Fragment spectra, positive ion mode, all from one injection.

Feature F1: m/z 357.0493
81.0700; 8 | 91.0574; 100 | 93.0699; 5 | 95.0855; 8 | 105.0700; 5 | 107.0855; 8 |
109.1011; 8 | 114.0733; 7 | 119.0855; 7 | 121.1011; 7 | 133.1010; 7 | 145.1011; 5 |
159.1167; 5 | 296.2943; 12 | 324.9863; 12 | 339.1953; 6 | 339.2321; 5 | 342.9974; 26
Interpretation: Small ions: 133.1010 C10H13+, 119.0855 C9H11+, 109.1011 C8H13+, 107.0855 C8H11+, 95.0855 C7H11+, 81.0700 C6H9+. Eluted at 618 s.

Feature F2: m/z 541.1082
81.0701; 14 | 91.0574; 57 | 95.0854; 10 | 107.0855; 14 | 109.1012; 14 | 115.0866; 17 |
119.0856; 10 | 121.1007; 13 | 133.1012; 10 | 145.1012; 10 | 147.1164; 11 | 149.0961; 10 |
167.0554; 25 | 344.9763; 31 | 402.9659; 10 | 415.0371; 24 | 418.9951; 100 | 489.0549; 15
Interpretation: Small ions: 149.0961 C10H13O+, 147.1164 C11H15+, 145.1012 C11H13+, 133.1012 C10H13+, 119.0856 C9H11+, 115.0866 C5H11N2O+, 109.1012 C8H13+, 107.0855 C8H11+, 95.0854 C7H11+, 81.0701 C6H9+. Eluted at 615 s.

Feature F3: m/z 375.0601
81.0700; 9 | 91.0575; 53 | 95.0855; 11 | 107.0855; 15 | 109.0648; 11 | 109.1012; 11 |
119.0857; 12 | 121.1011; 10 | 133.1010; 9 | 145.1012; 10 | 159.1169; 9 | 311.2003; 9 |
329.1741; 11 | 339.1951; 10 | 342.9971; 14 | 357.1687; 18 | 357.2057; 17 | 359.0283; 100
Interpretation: Small ions: 159.1169 C12H15+, 145.1012 C11H13+, 133.1010 C10H13+, 119.0857 C9H11+, 109.1012 C8H13+, 109.0648 C7H9O+, 107.0855 C8H11+, 95.0855 C7H11+, 81.0700 C6H9+. Eluted at 478 s.

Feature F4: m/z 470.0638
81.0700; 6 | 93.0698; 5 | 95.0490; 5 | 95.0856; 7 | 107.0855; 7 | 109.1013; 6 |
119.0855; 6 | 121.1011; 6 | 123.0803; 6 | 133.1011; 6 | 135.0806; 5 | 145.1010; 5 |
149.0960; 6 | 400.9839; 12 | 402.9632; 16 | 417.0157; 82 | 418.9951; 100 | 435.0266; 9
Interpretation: Small ions: 149.0960 C10H13O+, 145.1010 C11H13+, 133.1011 C10H13+, 119.0855 C9H11+, 109.1013 C8H13+, 107.0855 C8H11+, 95.0856 C7H11+, 95.0490 C6H7O+, 81.0700 C6H9+. Eluted at 547 s.

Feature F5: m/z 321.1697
81.0700; 45 "C6H9+" | 93.0698; 40 "C7H9+" | 95.0855; 53 "C7H11+" | 107.0855; 52 "C8H11+" | 109.0648; 46 "C7H9O+" | 109.1011; 100 "C8H13+" |
119.0854; 46 "C9H11+" | 121.1011; 47 | 133.1010; 38 "C10H13+" | 149.0961; 38 "C10H13O+" | 159.1167; 43 "C12H15+" | 243.1379; 39 "C16H19O2+ (loss of C2H6O3)" |
261.1484; 41 "C16H21O3+ (loss of C2H4O2)" | 275.1640; 44 "C17H23O3+ (loss of CH2O2)" | 285.1844; 40 | 303.1585; 77 "C18H23O4+ (loss of H2O)" | 303.1953; 61 | 321.1678; 90 "C18H25O5+ (precursor)"
Interpretation: Ion C18H25O5+, likely [M+H]+ of C18H24O5; structure open. Confidence 0.89. Eluted at 482 s.

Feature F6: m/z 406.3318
81.0701; 24 "C6H9+" | 87.0442; 18 "C4H7O2+" | 95.0856; 36 "C7H11+" | 104.0706; 71 "C4H10NO2+" | 105.0700; 25 "C8H9+" | 107.0856; 25 "C8H11+" |
109.1013; 47 "C8H13+" | 119.0856; 33 "C9H11+" | 121.1012; 27 | 133.1013; 43 "C10H13+" | 147.1169; 39 "C11H15+" | 172.1333; 74 "C9H18NO2+" |
203.1797; 18 "C15H23+" | 343.1907; 19 | 371.1854; 34 | 374.3057; 48 "C24H40NO2+ (loss of CH4O)" | 389.1954; 32 | 406.3321; 100 "C25H44NO3+ (precursor)"
Interpretation: Ion C25H44NO3+, likely [M+H]+ of C25H43NO3; structure open. Confidence 0.85. Eluted at 513 s.

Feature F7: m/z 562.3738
86.0966; 4 "C5H12N+" | 104.1070; 100 "C5H14NO+" | 107.0856; 4 "C8H11+" | 119.0857; 4 "C9H11+" | 132.1019; 20 "C6H14NO2+" | 133.1014; 4 "C10H13+" |
562.3744; 74 "C32H52NO7+ (precursor)"
Interpretation: [M+H]+ of C32H51NO7; a weak lead is LDGCC 22:6, CCC=CCC=CCC=CCC=CCC=CCC=CCCC(=O)OCC(O)COC(OCC[N+](C)(C)C)C(=O)[O-] or something close to it. Confidence 0.64. Eluted at 606 s.
Ranked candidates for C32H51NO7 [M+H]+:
  LDGCC 22:6, CCC=CCC=CCC=CCC=CCC=CCC=CCCC(=O)OCC(O)COC(OCC[N+](C)(C)C)C(=O)[O-] (0.64)
  CCC=CCC=CCC=CCC=CCC=CCC=CCCC(=O)OC(CO)COC(OCC[N+](C)(C)C)C(=O)[O-] (in silico) (0.03)
  other (0.33)

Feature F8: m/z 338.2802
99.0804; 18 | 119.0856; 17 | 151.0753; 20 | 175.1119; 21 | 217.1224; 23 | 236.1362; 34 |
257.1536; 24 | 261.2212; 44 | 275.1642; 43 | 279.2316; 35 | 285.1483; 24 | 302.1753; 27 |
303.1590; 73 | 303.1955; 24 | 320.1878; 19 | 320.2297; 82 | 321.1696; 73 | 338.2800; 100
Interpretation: Small ions: 151.0753 C9H11O2+, 119.0856 C9H11+, 99.0804 C6H11O+. Eluted at 451 s.

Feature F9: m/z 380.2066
171.1167; 17 "C13H15+" | 257.1536; 20 "C17H21O2+" | 271.1679; 15 | 273.1485; 15 "C17H21O3+" | 275.1640; 16 "C17H23O3+" | 281.1540; 18 "C19H21O2+ (loss of CH9NO4)" |
285.1482; 21 "C18H21O3+ (loss of C2H9NO3)" | 299.1643; 43 "C19H23O3+ (loss of CH7NO3)" | 301.1438; 65 "C18H21O4+ (loss of C2H9NO2)" | 303.1591; 21 "C18H23O4+ (loss of C2H7NO2)" | 317.1387; 18 "C18H21O5+ (loss of C2H9NO)" | 317.1749; 50 "C19H25O4+ (loss of CH5NO2)" |
319.1543; 51 "C18H23O5+ (loss of C2H7NO)" | 327.1594; 40 "C20H23O4+ (loss of 2 H2O + NH3)" | 345.1329; 19 | 345.1700; 98 "C20H25O5+ (loss of H2O + NH3)" | 363.1432; 100 | 363.1813; 73
Interpretation: Ion C20H30NO6+, likely [M+NH4]+ of C20H26O6; structure open. Confidence 0.97. Eluted at 431 s.

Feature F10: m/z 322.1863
83.0493; 47 "C5H7O+" | 87.0441; 20 "C4H7O2+" | 101.0597; 100 "C5H9O2+" | 105.0546; 14 "C4H9O3+" | 121.1011; 34 | 154.0497; 55 "C7H8NO3+" |
168.0654; 16 "C8H10NO3+" | 187.0960; 17 "C9H15O4+" | 187.1117; 13 "C13H15O+" | 216.1015; 26 | 222.1488; 15 "C13H20NO2+" | 230.1172; 17 |
276.1593; 74 | 287.1277; 18 | 287.1635; 19 | 304.1557; 69 | 305.1380; 20 | 305.1750; 15
Interpretation: Composition C14H28NO7+; not identified further. This scan alone may not settle the call. Confidence 0.98. Eluted at 397 s.

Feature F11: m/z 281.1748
81.0700; 53 "C6H9+" | 83.0856; 30 "C6H11+" | 93.0700; 30 "C7H9+" | 95.0855; 84 "C7H11+" | 107.0855; 59 "C8H11+" | 109.1012; 62 "C8H13+" |
119.0856; 40 "C9H11+" | 121.1011; 50 | 123.1167; 36 "C9H15+" | 133.0647; 100 "C9H9O+" | 133.1010; 41 "C10H13+" | 135.1167; 40 "C10H15+" |
235.1687; 39 "C15H23O2+ (loss of CH2O2)" | 249.1479; 29 "C15H21O3+ (loss of CH4O)" | 263.1062; 99 | 263.1646; 61 "C16H23O3+ (loss of H2O)" | 263.2005; 34 | 281.1763; 58 "C16H25O4+ (precursor)"
Interpretation: Ion C16H25O4+, likely [M+H]+ of C16H24O4; structure open. Confidence 0.89. Eluted at 594 s.
Ranked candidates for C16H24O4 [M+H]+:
  5-Acetoxy-tetradeca-2E,4E,6E-trienoic acid, CCCCCCCC=CC(=CC=CC(=O)O)OC(C)=O (0.04)
  7-Acetoxy-2E,4E,6E-tetradecatrienoic acid, CCCCCCCC(=CC=CC=CC(=O)O)OC(C)=O (0.04)
  Acrostalic acid, C=C1CCC2C(C)(C(=O)O)CCCC2(C)C1CC(=O)O (0.04)
  other (0.88)

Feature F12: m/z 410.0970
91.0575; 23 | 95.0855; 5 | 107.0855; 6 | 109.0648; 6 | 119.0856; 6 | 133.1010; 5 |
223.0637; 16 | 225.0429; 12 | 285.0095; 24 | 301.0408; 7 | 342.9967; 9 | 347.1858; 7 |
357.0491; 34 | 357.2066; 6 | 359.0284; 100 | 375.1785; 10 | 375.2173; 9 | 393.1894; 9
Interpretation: Small ions: 133.1010 C10H13+, 119.0856 C9H11+, 109.0648 C7H9O+, 107.0855 C8H11+, 95.0855 C7H11+. Eluted at 503 s.

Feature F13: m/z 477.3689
81.0700; 8 "C6H9+" | 95.0855; 9 "C7H11+" | 105.0699; 7 "C8H9+" | 107.0856; 8 "C8H11+" | 109.1012; 9 "C8H13+" | 119.0855; 6 "C9H11+" |
120.0808; 25 "C8H10N+" | 131.0855; 15 "C10H11+" | 147.1168; 8 "C11H15+" | 154.0861; 17 "C8H12NO2+" | 171.1129; 10 "C8H15N2O2+" | 172.0968; 34 "C8H14NO3+" |
189.1233; 60 "C8H17N2O3+" | 192.0653; 9 "C10H10NO3+" | 250.1588; 10 "C18H20N+" | 257.1859; 34 "C13H25N2O3+" | 459.2316; 8 | 477.3682; 100 "C28H49N2O4+ (precursor)"
Interpretation: Ion C28H49N2O4+, likely [M+H]+ of C28H48N2O4; structure open. Confidence 0.84. Eluted at 449 s.

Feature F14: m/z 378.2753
81.0700; 7 "C6H9+" | 93.0699; 9 "C7H9+" | 95.0856; 10 "C7H11+" | 99.0440; 7 "C5H7O2+" | 107.0855; 8 "C8H11+" | 109.0648; 7 "C7H9O+" |
109.1012; 7 "C8H13+" | 119.0854; 7 "C9H11+" | 123.0804; 7 | 129.0909; 14 "C7H13O2+" | 133.1011; 7 "C10H13+" | 164.1433; 7 "C11H18N+" |
206.1664; 8 "C14H22O+•" | 319.2268; 22 "C20H31O3+ (loss of CH5N3)" | 343.1904; 9 | 346.2487; 28 "C20H32N3O2+ (loss of CH4O)" | 361.2010; 12 | 378.2752; 100 "C21H36N3O3+ (precursor)"
Interpretation: Ion C21H36N3O3+, likely [M+H]+ of C21H35N3O3; structure open. This scan alone may not settle the call. Confidence 0.91. Eluted at 565 s.

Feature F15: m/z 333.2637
81.0700; 73 "C6H9+" | 93.0699; 52 "C7H9+" | 95.0855; 91 "C7H11+" | 107.0855; 61 "C8H11+" | 109.1012; 71 "C8H13+" | 121.1011; 57 |
133.1011; 54 "C10H13+" | 135.0804; 56 "C9H11O+" | 145.1012; 53 "C11H13+" | 175.1118; 59 "C12H15O+" | 187.1117; 73 | 213.1275; 49 |
227.1428; 50 | 269.1898; 86 | 279.2318; 75 "C18H31O2+ (loss of 3 H2O)" | 287.1643; 51 | 315.1590; 100 | 315.1957; 95
Interpretation: Tentative composition C18H37O5+. This scan alone may not settle the call. Confidence 0.76. Eluted at 447 s.
Ranked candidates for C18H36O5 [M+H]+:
  Isophloionolic acid, O=C(O)CCCCCCCC(O)C(O)CCCCCCCCO (0.10)
  other (0.90)

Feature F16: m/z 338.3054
81.0701; 16 "C6H9+" | 84.0809; 17 "C5H10N+" | 85.0648; 24 "C5H9O+" | 95.0855; 18 "C7H11+" | 107.0855; 16 "C8H11+" | 109.1012; 17 "C8H13+" |
114.0914; 17 "C6H12NO+" | 138.1276; 46 "C9H16N+" | 168.1382; 41 "C10H18NO+" | 238.2160; 26 "C15H28NO+" | 257.1738; 70 | 268.2269; 48 "C16H30NO2+ (loss of C5H10)" |
270.2423; 24 "C16H32NO2+ (loss of C5H8)" | 275.1645; 16 | 303.1595; 31 | 303.1957; 18 | 321.1698; 28 | 338.3060; 100 "C21H40NO2+ (precursor)"
Interpretation: Composition C21H40NO2+; not identified further. Confidence 0.98. Eluted at 500 s.

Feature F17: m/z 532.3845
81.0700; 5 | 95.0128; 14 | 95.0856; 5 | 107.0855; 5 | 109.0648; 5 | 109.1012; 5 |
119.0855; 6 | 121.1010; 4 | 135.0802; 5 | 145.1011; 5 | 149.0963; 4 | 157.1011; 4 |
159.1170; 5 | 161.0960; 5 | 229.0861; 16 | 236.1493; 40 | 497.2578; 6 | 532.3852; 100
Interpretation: Small ions: 159.1170 C12H15+, 157.1011 C12H13+, 149.0963 C10H13O+, 145.1011 C11H13+, 135.0802 C9H11O+, 119.0855 C9H11+, 109.1012 C8H13+, 109.0648 C7H9O+, 107.0855 C8H11+, 95.0856 C7H11+, 95.0128 C5H3O2+, 81.0700 C6H9+. Eluted at 520 s.

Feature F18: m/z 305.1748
85.0285; 36 "C4H5O2+" | 107.0854; 20 "C8H11+" | 151.0753; 52 "C9H11O2+" | 161.0961; 22 "C11H13O+" | 165.0910; 33 "C10H13O2+" | 167.0704; 23 "C9H11O3+" |
189.1273; 31 "C13H17O+" | 207.1377; 50 "C13H19O2+ (loss of C5H6O2)" | 231.1009; 20 "C14H15O3+ (loss of C4H10O)" | 241.0966; 27 | 245.1536; 21 "C16H21O2+ (loss of C2H4O2)" | 247.1329; 26 "C15H19O3+ (loss of C3H6O)" |
259.1331; 24 "C16H19O3+ (loss of C2H6O)" | 273.0592; 22 | 273.1234; 55 | 287.1286; 25 | 287.1642; 49 "C18H23O3+ (loss of H2O)" | 305.1746; 100 "C18H25O4+ (precursor)"
Interpretation: Composition C18H25O4+; not identified further. Confidence 1.00. Eluted at 405 s.

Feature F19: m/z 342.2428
81.0701; 10 "C6H9+" | 93.0699; 11 "C7H9+" | 95.0856; 11 "C7H11+" | 97.0648; 11 "C6H9O+" | 107.0855; 15 "C8H11+" | 109.0648; 13 "C7H9O+" |
109.1013; 13 "C8H13+" | 119.0855; 11 "C9H11+" | 121.1012; 10 | 133.1011; 12 "C10H13+" | 139.0752; 9 "C8H11O2+" | 211.1481; 19 "C16H19+" |
289.1795; 15 | 293.1379; 9 | 307.1535; 15 | 307.1902; 18 | 324.2306; 50 | 342.2427; 100 "C22H32NO2+ (precursor)"
Interpretation: Composition C22H32NO2+; not identified further. Confidence 0.99. Eluted at 460 s.

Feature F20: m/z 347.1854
95.0855; 14 "C7H11+" | 107.0855; 16 "C8H11+" | 109.0648; 13 "C7H9O+" | 109.1012; 14 "C8H13+" | 119.0855; 15 "C9H11+" | 145.1013; 14 "C11H13+" |
171.1167; 15 "C13H15+" | 201.0462; 34 | 208.1333; 21 | 209.1362; 34 | 241.1951; 14 "C18H25+" | 283.1682; 24 "C19H23O2+ (loss of CH2O2 + H2O)" |
287.1632; 14 "C18H23O3+ (loss of C2H4O2)" | 301.1787; 30 "C19H25O3+ (loss of CH2O2)" | 311.1631; 18 "C20H23O3+ (loss of 2 H2O)" | 329.1377; 16 | 329.1736; 47 | 347.1838; 100 "C20H27O5+ (precursor)"
Interpretation: Composition C20H27O5+; not identified further. Confidence 1.00. Eluted at 454 s.

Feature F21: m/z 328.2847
81.0700; 72 "C6H9+" | 93.0699; 39 "C7H9+" | 95.0855; 83 "C7H11+" | 107.0856; 48 "C8H11+" | 109.1012; 59 "C8H13+" | 111.0803; 32 "C7H11O+" |
119.0855; 32 "C9H11+" | 121.1011; 44 | 123.1169; 32 "C9H15+" | 130.0863; 44 | 135.1167; 36 "C10H15+" | 151.1117; 34 "C10H15O+" |
172.1329; 28 "C9H18NO2+" | 279.1956; 43 | 279.2320; 42 "C18H31O2+ (loss of CH7NO)" | 293.2112; 27 | 296.2587; 30 "C18H34NO2+ (loss of CH4O)" | 310.2449; 100
Interpretation: Composition C19H38NO3+; not identified further. Confidence 0.99. Eluted at 613 s.

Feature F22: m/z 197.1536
81.0700; 34 "C6H9+" | 83.0857; 25 "C6H11+" | 93.0699; 27 "C7H9+" | 95.0855; 67 "C7H11+" | 107.0855; 53 "C8H11+ (loss of C4H10O2)" | 109.1011; 42 "C8H13+ (loss of C4H8O2)" |
119.0856; 33 "C9H11+ (loss of C3H10O2)" | 121.1011; 27 | 123.0803; 38 | 133.1010; 45 "C10H13+ (loss of C2H8O2)" | 135.1167; 51 "C10H15+ (loss of C2H6O2)" | 137.0960; 45 "C9H13O+ (loss of C3H8O)" |
137.1324; 67 "C10H17+ (loss of C2H4O2)" | 141.0909; 33 "C8H13O2+ (loss of C4H8)" | 155.1430; 59 "C10H19O+ (loss of C2H2O)" | 161.0960; 35 | 179.1065; 100 | 197.1536; 40 "C12H21O2+ (precursor)"
Interpretation: Composition C12H21O2+; not identified further. This ion alone may not settle the call. Confidence 0.97. Eluted at 474 s.

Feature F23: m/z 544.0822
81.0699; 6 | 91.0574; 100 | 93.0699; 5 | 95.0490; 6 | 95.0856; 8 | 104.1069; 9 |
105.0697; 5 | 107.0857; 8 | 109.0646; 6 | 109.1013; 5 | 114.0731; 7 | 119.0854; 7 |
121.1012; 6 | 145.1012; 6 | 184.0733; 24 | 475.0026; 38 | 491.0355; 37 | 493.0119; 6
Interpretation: Small ions: 145.1012 C11H13+, 119.0854 C9H11+, 109.1013 C8H13+, 109.0646 C7H9O+, 107.0857 C8H11+, 105.0697 C8H9+, 104.1069 C5H14NO+, 95.0856 C7H11+, 95.0490 C6H7O+, 93.0699 C7H9+, 81.0699 C6H9+. Eluted at 605 s.

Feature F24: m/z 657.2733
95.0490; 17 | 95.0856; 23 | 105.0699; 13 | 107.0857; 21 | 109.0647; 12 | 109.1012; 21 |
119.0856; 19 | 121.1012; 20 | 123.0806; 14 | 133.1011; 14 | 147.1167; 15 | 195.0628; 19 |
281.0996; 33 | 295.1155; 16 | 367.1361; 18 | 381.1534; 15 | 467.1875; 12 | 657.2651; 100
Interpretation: Small ions: 147.1167 C11H15+, 133.1011 C10H13+, 119.0856 C9H11+, 109.1012 C8H13+, 109.0647 C7H9O+, 107.0857 C8H11+, 105.0699 C8H9+, 95.0856 C7H11+, 95.0490 C6H7O+. Formula candidates: C29H46NaO15+, score 0.20. Eluted at 558 s.

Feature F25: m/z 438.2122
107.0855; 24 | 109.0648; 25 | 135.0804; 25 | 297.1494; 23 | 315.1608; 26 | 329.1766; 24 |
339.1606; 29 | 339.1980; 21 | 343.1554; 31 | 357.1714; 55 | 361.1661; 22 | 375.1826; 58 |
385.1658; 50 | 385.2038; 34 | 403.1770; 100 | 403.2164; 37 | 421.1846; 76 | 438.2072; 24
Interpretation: Ion C22H32NO8+, likely [M+NH4]+ of C22H28O8; structure open. Eluted at 406 s.

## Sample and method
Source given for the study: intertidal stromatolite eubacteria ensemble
Mass spectrometer: Q Exactive
Sample metadata: site: S6; method: C18 reverse phase, positive ESI, Q Exactive; material: pool water (dissolved organic matter); setting: stromatolite barrage pool
Study: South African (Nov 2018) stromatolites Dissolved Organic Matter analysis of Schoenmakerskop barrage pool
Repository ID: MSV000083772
